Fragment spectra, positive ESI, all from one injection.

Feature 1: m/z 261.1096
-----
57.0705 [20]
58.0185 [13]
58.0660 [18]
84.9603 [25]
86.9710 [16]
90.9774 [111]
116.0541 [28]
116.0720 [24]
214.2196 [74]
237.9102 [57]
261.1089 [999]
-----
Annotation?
Reads as inorganic or metal-containing ion. This scan alone may not settle the call. Confidence 0.76. Elutes at 3.6 min.

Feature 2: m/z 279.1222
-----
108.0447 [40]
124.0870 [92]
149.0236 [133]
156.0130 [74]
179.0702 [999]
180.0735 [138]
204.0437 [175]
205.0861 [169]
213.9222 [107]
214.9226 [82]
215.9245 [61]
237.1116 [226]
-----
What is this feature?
Likely formula C15H18O5 ([M+H]+, ion C15H19O5+). Confidence 0.78. Elutes at 3.6 min.
Fragment ions: 149.0236 = C8H5O3+; 179.0702 = C10H11O3+; 205.0861 = C12H13O3+ (loss of C3H6O2); 237.1116 = C13H17O4+ (loss of C2H2O)

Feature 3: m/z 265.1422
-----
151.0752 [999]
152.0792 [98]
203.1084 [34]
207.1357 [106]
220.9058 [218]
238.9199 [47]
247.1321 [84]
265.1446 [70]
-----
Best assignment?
Tentatively Gamma-CEHC, Cc1c(O)cc2c(c1C)OC(C)(CCC(=O)O)CC2 (C15H20O4, [M+H]+). Class: Benzopyrans. Confidence 0.52. Elutes at 3.6 min.
Ranked candidates for C15H20O4 [M+H]+: Gamma-CEHC, Cc1c(O)cc2c(c1C)OC(C)(CCC(=O)O)CC2 (0.52); Cc1cc(O)c(C)c2c1OC(C)(CCC(=O)O)CC2 (0.19); Cc1cc2c(c(C)c1O)CC(CC(=O)O)C(C)(C)O2 (0.14); Cc1cc2c(c(C)c1O)CCC(C)(CCC(=O)O)O2 (0.05); other (0.10)
Fragment ions: 151.0752 = C9H11O2+; 247.1321 = C15H19O3+ (loss of H2O); 265.1446 = C15H21O4+ precursor

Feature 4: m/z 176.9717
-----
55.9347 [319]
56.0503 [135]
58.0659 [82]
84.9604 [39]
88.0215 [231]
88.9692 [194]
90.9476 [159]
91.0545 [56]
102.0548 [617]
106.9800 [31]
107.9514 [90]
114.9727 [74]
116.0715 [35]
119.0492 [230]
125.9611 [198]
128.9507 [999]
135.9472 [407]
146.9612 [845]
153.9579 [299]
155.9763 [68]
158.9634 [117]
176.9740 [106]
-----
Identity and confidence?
Reads as inorganic or metal-containing ion. Confidence 0.80. Elutes at 3.6 min.

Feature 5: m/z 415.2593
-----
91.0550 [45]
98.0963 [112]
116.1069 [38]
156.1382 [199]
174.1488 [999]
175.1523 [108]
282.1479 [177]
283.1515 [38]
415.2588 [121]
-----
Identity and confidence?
Small ions: 98.0963 C6H12N+. Ranked ion formulas (unconfirmed): C24H35N2O4+ (75% of fragment height). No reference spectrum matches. Elutes at 3.6 min.

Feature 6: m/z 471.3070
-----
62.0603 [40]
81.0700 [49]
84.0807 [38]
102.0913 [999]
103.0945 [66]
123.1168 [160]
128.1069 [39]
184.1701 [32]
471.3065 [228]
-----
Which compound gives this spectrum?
Ion formula probably C24H43N2O7+. Confidence 0.80. Elutes at 3.6 min.
Fragment ions: 62.0603 = C2H8NO+; 81.0700 = C6H9+; 102.0913 = C5H12NO+; 123.1168 = C9H15+; 471.3065 = C24H43N2O7+ precursor

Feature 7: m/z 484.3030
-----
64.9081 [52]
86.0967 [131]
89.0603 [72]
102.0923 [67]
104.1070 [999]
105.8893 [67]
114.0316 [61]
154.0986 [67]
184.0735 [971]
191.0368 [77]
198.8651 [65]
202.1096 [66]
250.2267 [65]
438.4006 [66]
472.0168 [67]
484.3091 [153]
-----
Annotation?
Ion formula probably C22H47NO8P+. Class: Glycerophospholipids. Confidence 0.69. Elutes at 3.6 min.
Fragment ions: 86.0967 = C5H12N+; 89.0603 = C4H9O2+; 102.0923 = C5H12NO+; 104.1070 = C5H14NO+; 114.0316 = CH9NO3P+; 184.0735 = C5H15NO4P+

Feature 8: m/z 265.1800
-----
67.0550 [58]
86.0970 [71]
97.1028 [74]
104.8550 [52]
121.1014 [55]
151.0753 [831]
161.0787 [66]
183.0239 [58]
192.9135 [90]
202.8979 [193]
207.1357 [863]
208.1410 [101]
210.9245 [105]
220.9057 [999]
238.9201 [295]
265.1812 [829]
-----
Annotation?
Composition C16H25O3+; not identified further. This scan alone may not settle the call. Much of the strong signal is not assigned to this ion. Elutes at 3.6 min.

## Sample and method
Source: Homo sapiens
MS platform: Q Exactive
Preparation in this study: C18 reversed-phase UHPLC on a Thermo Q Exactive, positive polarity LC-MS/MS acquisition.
Material: blood plasma
Method: C18 RP-UHPLC, positive mode, Q Exactive
Dataset: ONR HumanStudy
Tags: Sleep
Repository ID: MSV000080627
